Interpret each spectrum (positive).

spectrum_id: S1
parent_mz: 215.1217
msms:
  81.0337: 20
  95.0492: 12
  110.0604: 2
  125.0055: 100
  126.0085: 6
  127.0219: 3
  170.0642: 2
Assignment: Ion formula probably C10H19N2OS+. The call may need more than this one scan. Some main peaks are unassigned, so the spectrum may be mixed. tR 0.3 min.

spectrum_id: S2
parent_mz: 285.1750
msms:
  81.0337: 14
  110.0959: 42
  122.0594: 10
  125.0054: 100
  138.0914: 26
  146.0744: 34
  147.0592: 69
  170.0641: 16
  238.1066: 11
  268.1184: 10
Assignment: [M+H]+ of C13H24N4OS; best candidate, uncertain: CN=C(NC)NCCSCc1ccc(CN(C)C)o1. (p = 0.68). tR 0.3 min.
Peaks:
- 81.0337: C5H5O+
- 110.0959: C7H12N+
- 122.0594: C7H8NO+
- 125.0054: C6H5OS+
- 138.0914: C8H12NO+
- 146.0744: C5H12N3S+
- 147.0592: C5H11N2OS+
- 170.0641: C8H12NOS+
Structure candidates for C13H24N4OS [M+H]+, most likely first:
- CN=C(NC)NCCSCc1ccc(CN(C)C)o1: 0.68
- not listed: 0.32

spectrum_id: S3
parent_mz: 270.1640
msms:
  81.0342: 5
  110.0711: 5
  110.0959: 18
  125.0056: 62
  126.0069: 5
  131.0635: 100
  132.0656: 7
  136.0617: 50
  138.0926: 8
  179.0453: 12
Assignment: By mass alone: 110.0711 C5H8N3+. tR 0.3 min.

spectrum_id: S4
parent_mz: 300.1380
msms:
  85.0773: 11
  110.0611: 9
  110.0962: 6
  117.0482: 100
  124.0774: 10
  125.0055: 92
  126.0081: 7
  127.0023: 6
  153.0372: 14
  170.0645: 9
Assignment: Candidate ion formulas, none certain: C13H22N3O3S+ (47% of fragment height). By mass alone: 110.0962 C7H12N+. tR 0.4 min.

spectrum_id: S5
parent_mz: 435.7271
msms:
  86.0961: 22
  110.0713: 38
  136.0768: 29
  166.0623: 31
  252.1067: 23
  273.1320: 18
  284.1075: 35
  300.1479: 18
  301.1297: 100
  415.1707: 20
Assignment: By mass alone: 110.0713 C5H8N3+, 86.0961 C5H12N+. Commonly read as 110.0713 (histidine immonium), 86.0961 (leucine or isoleucine immonium), though other structures fit. tR 2.9 min.

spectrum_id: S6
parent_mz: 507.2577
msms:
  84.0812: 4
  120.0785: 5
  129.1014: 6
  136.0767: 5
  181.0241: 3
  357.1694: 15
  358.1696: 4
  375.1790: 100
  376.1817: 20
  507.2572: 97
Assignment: Ion formula probably C25H40NaO9+. (p = 0.64). tR 3.0 min.
Peaks:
- 375.1790: C19H28NaO6+
- 507.2572: C25H40NaO9+ precursor

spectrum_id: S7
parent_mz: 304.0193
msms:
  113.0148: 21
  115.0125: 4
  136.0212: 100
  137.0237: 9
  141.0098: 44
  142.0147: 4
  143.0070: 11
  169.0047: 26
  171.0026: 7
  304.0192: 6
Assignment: Ion formula probably C15H11ClNO2S+. (p = 0.83). tR 3.2 min.
Peaks:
- 113.0148: C6H6Cl+
- 136.0212: C7H6NS+
- 141.0098: C7H6ClO+
- 169.0047: C8H6ClO2+
- 304.0192: C15H11ClNO2S+ precursor
Structure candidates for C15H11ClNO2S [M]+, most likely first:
- O=C(O)C(c1ccccc1Cl)[n+]1ccc2sccc2c1: 0.14
- not listed: 0.86

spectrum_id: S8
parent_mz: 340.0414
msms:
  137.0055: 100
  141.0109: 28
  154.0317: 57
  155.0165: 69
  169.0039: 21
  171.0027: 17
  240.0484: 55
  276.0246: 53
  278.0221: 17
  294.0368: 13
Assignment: Ion formula probably C15H15ClNO4S+. (p = 0.65). tR 3.3 min.
Peaks:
- 137.0055: C7H5OS+
- 141.0109: C7H6ClO+
- 154.0317: C7H8NOS+
- 155.0165: C7H7O2S+
- 171.0027: C8H8ClS+
- 240.0484: C14H10NOS+ (CH5ClO3 lost)
- 276.0246: C14H11ClNOS+ (CH2O2 + H2O lost)
- 278.0221: C13H9ClNO4+ (C2H6S lost)

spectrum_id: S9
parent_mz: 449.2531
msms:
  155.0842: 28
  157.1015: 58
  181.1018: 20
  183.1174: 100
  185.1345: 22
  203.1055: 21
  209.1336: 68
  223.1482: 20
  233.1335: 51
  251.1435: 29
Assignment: Tentatively CCC(C)(C)C(=O)OC1CC(C(=O)O)C=C2C=CC(C)C(CCC3CC(O)CC(=O)O3)C21 or a related isomer (C25H36O7, [M+H]+). (p = 0.51). tR 5.2 min.
Peaks:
- 157.1015: C12H13+
- 181.1018: C14H13+
- 183.1174: C14H15+
- 209.1336: C16H17+
- 223.1482: C17H19+
- 233.1335: C18H17+
Structure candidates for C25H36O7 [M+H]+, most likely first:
- CCC(C)(C)C(=O)OC1CC(C(=O)O)C=C2C=CC(C)C(CCC3CC(O)CC(=O)O3)C21: 0.26
- CCC(C)(C)C(=O)OC1(C(=O)O)CC=CC2=CCC(C)C(CCC3CC(O)CC(=O)O3)C21: 0.05
- not listed: 0.69

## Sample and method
Species: Homo sapiens
Instrument: maXis
Preparation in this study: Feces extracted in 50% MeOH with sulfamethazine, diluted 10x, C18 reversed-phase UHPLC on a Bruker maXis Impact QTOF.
Sample: clinical group: HIV infection with opioid and methamphetamine addiction; treatment: with buffer; material: feces; method: C18 RP-UHPLC, Bruker maXis Impact; extract: 50% methanol
Study: SEED - HNRC MIBI HIV fecal samples 04042019
Repository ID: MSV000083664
